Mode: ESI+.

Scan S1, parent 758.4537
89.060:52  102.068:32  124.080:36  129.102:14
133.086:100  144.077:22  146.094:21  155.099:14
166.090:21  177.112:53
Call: Small ions: 89.060 C4H9O2+. Commonly read as 89.060 (polyethylene glycol unit), though other structures fit. No formula scored well. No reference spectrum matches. Retention 4.8 min.

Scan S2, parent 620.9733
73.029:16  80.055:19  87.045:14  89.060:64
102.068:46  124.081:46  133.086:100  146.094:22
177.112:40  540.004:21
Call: Small ions: 89.060 C4H9O2+, 87.045 C4H7O2+. Commonly read as 89.060 (polyethylene glycol unit), though other structures fit. No formula scored well. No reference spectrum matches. Retention 4.8 min.

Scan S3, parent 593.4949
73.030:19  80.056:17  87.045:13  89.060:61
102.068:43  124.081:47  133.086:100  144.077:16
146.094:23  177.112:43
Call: Small ions: 89.060 C4H9O2+, 87.045 C4H7O2+. Commonly read as 89.060 (polyethylene glycol unit), though other structures fit. No formula scored well. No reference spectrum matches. Retention 4.9 min.

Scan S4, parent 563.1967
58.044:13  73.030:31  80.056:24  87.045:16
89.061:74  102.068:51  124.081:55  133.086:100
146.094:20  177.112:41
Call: Small ions: 89.061 C4H9O2+. Commonly read as 89.061 (polyethylene glycol unit), though other structures fit. No formula scored well. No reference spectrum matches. Retention 4.9 min.

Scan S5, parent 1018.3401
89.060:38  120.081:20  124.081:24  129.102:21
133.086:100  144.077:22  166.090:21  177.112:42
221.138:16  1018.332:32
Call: Small ions: 120.081 C8H10N+, 89.060 C4H9O2+. Commonly read as 120.081 (phenylalanine immonium), 89.060 (polyethylene glycol unit), though other structures fit. No formula scored well. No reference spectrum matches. Retention 4.9 min.

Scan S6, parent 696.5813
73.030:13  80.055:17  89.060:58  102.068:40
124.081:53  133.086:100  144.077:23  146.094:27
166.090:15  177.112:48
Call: Small ions: 89.060 C4H9O2+. Commonly read as 89.060 (polyethylene glycol unit), though other structures fit. No formula scored well. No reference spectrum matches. Retention 5.0 min.

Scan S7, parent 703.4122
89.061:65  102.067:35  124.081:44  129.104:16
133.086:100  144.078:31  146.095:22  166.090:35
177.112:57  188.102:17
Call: No formula scored well. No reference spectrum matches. Retention 5.0 min.

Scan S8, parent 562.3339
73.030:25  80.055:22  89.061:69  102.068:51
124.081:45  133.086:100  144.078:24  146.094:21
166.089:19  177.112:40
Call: No formula scored well. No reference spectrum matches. Retention 5.0 min.

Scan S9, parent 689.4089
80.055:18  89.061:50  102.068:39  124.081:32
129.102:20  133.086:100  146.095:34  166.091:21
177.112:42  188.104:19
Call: No formula scored well. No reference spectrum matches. Retention 5.0 min.

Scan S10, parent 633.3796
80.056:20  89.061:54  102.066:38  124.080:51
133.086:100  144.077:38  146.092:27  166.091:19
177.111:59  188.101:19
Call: No formula scored well. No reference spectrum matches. Retention 5.0 min.

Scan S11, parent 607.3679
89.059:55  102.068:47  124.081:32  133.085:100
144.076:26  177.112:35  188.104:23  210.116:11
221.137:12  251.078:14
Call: Small ions: 89.059 C4H9O2+. Commonly read as 89.059 (polyethylene glycol unit), though other structures fit. No formula scored well. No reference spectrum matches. Retention 5.1 min.

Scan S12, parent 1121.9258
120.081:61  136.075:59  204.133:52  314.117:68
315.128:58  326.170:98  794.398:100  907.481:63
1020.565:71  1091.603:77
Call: Small ions: 120.081 C8H10N+. Commonly read as 120.081 (phenylalanine immonium), though other structures fit. No formula scored well. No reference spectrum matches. Retention 5.1 min.

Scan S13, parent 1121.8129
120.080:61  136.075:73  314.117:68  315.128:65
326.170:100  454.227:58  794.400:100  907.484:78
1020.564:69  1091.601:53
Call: Small ions: 120.080 C8H10N+. Commonly read as 120.080 (phenylalanine immonium), though other structures fit. No formula scored well. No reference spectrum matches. Retention 5.2 min.

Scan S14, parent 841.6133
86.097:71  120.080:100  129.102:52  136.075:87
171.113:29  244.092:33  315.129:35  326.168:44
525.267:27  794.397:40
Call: Small ions: 129.102 C6H13N2O+, 120.080 C8H10N+, 86.097 C5H12N+. Commonly read as 120.080 (phenylalanine immonium), 86.097 (leucine or isoleucine immonium), though other structures fit. No formula scored well. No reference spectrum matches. Retention 5.2 min.

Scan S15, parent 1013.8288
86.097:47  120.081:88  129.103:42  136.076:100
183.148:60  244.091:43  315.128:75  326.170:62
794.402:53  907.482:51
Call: Small ions: 136.076 C8H10NO+, 129.103 C6H13N2O+, 120.081 C8H10N+, 86.097 C5H12N+. Commonly read as 136.076 (tyrosine immonium), 120.081 (phenylalanine immonium), 86.097 (leucine or isoleucine immonium), though other structures fit. No formula scored well. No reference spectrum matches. Retention 5.2 min.

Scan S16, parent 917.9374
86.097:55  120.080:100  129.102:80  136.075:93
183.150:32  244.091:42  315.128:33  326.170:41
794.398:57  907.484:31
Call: Small ions: 120.080 C8H10N+, 86.097 C5H12N+. Commonly read as 120.080 (phenylalanine immonium), 86.097 (leucine or isoleucine immonium), though other structures fit. No formula scored well. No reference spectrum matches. Retention 5.2 min.

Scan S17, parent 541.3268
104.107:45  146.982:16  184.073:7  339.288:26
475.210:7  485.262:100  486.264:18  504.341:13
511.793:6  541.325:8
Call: Small ions: 104.107 C5H14NO+. Commonly read as 104.107 (choline), though other structures fit. No formula scored well. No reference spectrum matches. Retention 6.3 min.

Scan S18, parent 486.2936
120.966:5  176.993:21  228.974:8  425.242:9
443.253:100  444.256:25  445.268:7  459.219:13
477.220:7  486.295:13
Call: Probably LPE O-18:2, C23H46NO6P, as [M+Na]+. Retention 6.4 min.
Peak assignments: 176.993 C3H7NaO5P+; 425.242 C21H39NaO5P+; 443.253 C21H41NaO6P+; 445.268 C21H43NaO6P+; 486.295 C23H46NNaO6P+ (precursor)

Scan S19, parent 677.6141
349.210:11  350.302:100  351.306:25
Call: Tentative composition C40H82N2NaO4+. Retention 7.5 min.
Peak assignments: 350.302 C20H41NNaO2+

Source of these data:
Organism or sample type: Homo sapiens
Acquired on: impact
Clinical group: inflammatory bowel disease
Material: intestinal biopsy
